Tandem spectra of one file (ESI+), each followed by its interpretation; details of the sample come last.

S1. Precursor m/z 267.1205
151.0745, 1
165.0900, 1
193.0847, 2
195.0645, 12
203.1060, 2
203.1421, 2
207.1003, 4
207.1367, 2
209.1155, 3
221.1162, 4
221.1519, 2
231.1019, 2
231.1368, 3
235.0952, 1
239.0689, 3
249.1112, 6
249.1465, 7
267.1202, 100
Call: Mass differences fit CH4O to 235.0952, CH2O2 to 221.1162, C2H4O2 to 207.1003. Tentative composition C14H19O5+. This scan alone may not settle the call. Confidence 0.67. RT 314 s.

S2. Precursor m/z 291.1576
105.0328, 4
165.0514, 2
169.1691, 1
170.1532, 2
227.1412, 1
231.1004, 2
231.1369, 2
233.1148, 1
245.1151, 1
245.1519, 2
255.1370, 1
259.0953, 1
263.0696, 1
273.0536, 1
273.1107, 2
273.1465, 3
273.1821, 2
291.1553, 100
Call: Mass differences fit H2O to 273.1465, CH2O2 to 245.1519, C2H6O to 245.1151, C2H4O2 to 231.1369. By mass alone: 170.1532 C10H20NO+, 169.1691 C10H21N2+. Formula: undetermined. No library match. RT 372 s.

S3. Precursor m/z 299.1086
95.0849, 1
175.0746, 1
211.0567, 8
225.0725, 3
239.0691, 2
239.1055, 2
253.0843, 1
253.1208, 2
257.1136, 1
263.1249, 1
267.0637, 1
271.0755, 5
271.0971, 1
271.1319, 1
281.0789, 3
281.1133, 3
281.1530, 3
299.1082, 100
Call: [M+Na]+ of C12H20O7; best candidate, uncertain: Triethyl citrate, CCOC(=O)CC(O)(CC(=O)OCC)C(=O)OCC. RT 364 s.

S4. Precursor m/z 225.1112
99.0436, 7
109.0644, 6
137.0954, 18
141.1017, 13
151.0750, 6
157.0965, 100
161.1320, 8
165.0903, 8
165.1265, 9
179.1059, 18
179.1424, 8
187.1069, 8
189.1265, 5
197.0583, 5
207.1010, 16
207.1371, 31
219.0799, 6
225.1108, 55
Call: Mass differences fit H2O to 207.1010, CH2O2 to 179.1059. Tentative composition C12H17O4+. RT 347 s.

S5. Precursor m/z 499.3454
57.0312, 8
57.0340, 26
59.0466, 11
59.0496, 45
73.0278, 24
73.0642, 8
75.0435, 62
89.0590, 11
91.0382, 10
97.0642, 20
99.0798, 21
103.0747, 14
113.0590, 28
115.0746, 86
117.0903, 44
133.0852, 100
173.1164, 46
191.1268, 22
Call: Likely formula C24H50O10 ([M+H]+, ion C24H51O10+). Confidence 0.88. RT 359 s.

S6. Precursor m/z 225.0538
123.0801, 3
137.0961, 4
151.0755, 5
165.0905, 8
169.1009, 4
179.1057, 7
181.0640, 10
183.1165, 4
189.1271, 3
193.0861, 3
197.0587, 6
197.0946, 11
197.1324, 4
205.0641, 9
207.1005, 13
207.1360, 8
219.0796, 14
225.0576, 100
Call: Mass differences fit CO to 197.0587, CO2 to 181.0640. Formula: undetermined. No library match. RT 326 s.

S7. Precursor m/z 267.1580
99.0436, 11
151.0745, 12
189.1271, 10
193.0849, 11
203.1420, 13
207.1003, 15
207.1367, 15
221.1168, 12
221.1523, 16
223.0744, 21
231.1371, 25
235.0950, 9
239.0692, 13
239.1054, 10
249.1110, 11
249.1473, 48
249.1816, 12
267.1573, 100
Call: Mass differences fit H2O to 249.1473, 2 H2O to 231.1371, CH2O2 to 221.1523, C2H4O2 to 207.1367. Likely formula C15H22O4 ([M+H]+, ion C15H23O4+). Confidence 0.71. RT 340 s.
Candidates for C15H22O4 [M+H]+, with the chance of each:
- CC1=COC2OC3(C)CCC4C(C)CCC1C24OO3 0.16
- Deoxyartemisinin, CC1CCC2C(C)C(=O)OC3OC4(C)CCC1C32O4 0.04
- something else 0.80

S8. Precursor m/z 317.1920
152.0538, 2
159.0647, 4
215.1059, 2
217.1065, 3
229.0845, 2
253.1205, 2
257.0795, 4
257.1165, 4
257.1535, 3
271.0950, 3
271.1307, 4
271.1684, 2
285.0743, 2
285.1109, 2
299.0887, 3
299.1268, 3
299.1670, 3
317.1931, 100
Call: The ion is C14H30NaO6+. This ion alone may not settle the call. RT 322 s.

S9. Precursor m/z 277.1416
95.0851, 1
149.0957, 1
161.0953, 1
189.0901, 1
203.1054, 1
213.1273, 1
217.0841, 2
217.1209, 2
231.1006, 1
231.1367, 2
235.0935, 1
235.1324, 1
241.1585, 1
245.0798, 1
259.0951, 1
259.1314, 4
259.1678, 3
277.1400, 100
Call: Mass differences fit H2O to 259.1314, CH2O2 to 231.1367, C2H6O to 231.1006, C2H4O2 to 217.1209. By mass alone: 149.0957 C10H13O+, 95.0851 C7H11+. Formula: undetermined. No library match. RT 367 s.

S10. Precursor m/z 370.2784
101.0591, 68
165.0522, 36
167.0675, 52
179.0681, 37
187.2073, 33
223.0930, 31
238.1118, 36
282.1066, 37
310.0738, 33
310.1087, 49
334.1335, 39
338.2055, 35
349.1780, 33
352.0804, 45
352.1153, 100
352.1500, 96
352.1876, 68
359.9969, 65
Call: Tentative composition C17H40NO7+. This ion alone may not settle the call. RT 311 s.

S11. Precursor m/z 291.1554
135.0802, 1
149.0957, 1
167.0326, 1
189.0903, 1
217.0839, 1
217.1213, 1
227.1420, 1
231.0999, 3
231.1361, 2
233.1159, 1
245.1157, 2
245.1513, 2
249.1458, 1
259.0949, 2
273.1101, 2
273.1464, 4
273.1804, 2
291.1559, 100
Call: Mass differences fit C2H2O to 249.1458. Tentative composition C15H24NaO4+. RT 352 s.

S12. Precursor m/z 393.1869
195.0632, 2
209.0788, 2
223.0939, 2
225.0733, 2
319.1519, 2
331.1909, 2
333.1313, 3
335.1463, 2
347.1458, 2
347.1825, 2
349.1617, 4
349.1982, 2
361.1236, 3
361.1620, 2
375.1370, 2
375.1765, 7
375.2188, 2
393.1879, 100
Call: Mass differences fit H2O to 375.1765, CO2 to 349.1982, CH2O2 to 347.1825, C2H6O to 347.1458. Tentative composition C19H30NaO7+. This scan alone may not settle the call. Confidence 0.77. RT 327 s.

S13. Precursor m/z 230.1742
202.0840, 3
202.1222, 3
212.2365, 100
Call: Tentative composition C12H24NO3+. RT 345 s.

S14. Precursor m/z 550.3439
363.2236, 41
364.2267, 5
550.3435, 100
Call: Tentative composition C27H49N3NaO7+. Confidence 0.67. RT 350 s.

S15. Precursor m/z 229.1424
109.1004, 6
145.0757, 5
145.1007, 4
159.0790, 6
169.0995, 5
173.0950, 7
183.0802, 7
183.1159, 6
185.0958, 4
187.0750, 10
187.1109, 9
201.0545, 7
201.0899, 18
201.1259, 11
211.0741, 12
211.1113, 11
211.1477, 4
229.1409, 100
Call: The ion is C12H21O4+. This scan alone may not settle the call. RT 358 s.

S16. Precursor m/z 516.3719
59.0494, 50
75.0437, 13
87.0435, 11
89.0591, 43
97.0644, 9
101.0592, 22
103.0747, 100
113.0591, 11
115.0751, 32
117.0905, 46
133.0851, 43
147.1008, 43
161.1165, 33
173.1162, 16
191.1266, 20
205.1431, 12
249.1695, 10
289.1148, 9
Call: Likely formula C24H50O10 ([M+NH4]+, ion C24H54NO10+). Likely class: Organooxygen compounds. This scan alone may not settle the call. Confidence 0.91. RT 359 s.
Candidates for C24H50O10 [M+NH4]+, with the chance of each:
- CCCCCCOCCOCCOCCOCCOCCOCCOCCOCCOCCO 0.21
- something else 0.79

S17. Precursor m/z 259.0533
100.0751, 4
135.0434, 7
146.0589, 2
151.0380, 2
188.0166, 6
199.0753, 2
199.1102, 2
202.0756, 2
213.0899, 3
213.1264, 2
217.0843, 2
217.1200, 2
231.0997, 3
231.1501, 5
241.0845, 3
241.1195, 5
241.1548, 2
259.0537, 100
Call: By mass alone: 146.0589 C9H8NO+. Formula: undetermined. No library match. RT 362 s.

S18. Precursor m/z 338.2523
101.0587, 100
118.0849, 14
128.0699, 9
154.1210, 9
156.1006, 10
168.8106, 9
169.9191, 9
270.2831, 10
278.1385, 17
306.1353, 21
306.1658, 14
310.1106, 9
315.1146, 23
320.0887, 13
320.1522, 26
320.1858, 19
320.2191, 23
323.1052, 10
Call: Tentative composition C16H36NO6+. RT 338 s.

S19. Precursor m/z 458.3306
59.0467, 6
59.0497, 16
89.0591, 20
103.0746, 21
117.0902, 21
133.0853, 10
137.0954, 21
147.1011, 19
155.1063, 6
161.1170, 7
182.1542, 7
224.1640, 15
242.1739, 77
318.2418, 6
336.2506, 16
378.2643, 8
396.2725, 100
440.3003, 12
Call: Tentative composition C21H48NO9+. Likely class: Organooxygen compounds. This scan alone may not settle the call. Confidence 0.79. RT 328 s.

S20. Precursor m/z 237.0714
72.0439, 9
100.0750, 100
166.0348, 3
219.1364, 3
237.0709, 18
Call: By mass alone: 72.0439 C3H6NO+. Tentative formulas, best first: C8H17N2O2S2+ (67% of fragment height). The first would be C8H16N2O2S2 as [M+H]+. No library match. RT 360 s.

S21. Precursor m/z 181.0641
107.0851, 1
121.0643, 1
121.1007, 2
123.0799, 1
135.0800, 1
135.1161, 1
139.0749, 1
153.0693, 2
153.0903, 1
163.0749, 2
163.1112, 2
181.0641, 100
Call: Mass differences fit CO to 153.0693. The ion is C13H9O+. Possibly formed in the source. RT 324 s.

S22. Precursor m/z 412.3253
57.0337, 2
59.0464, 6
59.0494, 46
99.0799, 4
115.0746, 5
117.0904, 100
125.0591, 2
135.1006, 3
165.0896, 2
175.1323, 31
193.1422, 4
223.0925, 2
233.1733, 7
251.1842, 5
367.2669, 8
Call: Likely formula C20H42O7 ([M+NH4]+, ion C20H46NO7+). Likely class: Organooxygen compounds. Confidence 0.86. RT 343 s.
Candidates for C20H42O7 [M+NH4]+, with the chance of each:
- CCOC(C)COC(C)COC(C)COC(C)COC(C)COC(C)CO 0.34
- CCOCC(C)OCC(C)OCC(C)OCC(C)OCC(C)OCC(C)O 0.25
- something else 0.41

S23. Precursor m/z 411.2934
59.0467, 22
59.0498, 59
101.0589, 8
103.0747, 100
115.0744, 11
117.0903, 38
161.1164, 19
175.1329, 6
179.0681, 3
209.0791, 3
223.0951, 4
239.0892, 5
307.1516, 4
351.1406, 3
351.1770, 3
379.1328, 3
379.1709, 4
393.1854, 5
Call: Likely formula C20H42O8 ([M+H]+, ion C20H43O8+). Confidence 0.90. RT 355 s.

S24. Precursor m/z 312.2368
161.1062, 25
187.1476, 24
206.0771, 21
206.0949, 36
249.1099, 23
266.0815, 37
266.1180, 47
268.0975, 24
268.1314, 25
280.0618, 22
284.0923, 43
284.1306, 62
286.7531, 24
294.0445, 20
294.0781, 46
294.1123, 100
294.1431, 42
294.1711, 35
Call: The ion is C14H34NO6+. This scan alone may not settle the call. RT 320 s.

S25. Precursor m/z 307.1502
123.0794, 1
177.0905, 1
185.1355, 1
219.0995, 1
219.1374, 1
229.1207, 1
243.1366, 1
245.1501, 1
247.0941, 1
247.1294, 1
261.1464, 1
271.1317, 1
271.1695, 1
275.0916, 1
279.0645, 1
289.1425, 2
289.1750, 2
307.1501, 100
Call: Mass differences fit C2H4O2 to 247.1294. Tentative composition C15H24NaO5+. This spectrum alone may not be enough to confirm it. RT 340 s.

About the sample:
Source given for the study: environmental samples
Instrument: LTQ Orbitrap Elite
Sample: material: sea spray aerosol on filter
Study: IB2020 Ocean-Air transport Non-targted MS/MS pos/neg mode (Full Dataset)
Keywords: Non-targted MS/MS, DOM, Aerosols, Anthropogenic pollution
